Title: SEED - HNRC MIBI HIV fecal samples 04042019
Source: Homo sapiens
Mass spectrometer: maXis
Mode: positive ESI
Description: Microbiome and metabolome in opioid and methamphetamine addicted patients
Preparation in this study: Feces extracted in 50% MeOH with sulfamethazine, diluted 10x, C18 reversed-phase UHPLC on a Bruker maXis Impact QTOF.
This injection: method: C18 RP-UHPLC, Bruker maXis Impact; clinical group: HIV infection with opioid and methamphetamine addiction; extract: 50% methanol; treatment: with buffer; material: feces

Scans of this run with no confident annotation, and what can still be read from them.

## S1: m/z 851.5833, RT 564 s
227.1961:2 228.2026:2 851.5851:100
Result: Ion formula probably C46H84NaO12+. This ion alone may not settle the call.

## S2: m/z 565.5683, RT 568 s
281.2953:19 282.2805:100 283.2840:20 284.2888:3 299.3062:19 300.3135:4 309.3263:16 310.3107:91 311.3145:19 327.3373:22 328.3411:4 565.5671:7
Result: Likely N-[2-(hexadecanoylamino)ethyl]octadecanamide, CCCCCCCCCCCCCCCCCC(=O)NCCNC(=O)CCCCCCCCCCCCCCC or a close isomer (C36H72N2O2, [M+H]+). Confidence 0.73.
Assigned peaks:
- 565.5671 C36H73N2O2+ (precursor)
- 327.3373 C20H43N2O+
- 310.3107 C20H40NO+
- 309.3263 C20H41N2+
- 299.3062 C18H39N2O+
- 282.2805 C18H36NO+
- 281.2953 C18H37N2+
Ranked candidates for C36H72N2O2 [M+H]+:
- N-[2-(hexadecanoylamino)ethyl]octadecanamide, CCCCCCCCCCCCCCCCCC(=O)NCCNC(=O)CCCCCCCCCCCCCCC: 0.73
- not listed: 0.27

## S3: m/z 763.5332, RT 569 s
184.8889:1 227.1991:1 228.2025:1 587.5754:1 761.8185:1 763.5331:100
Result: Ion formula probably C42H76NaO10+.
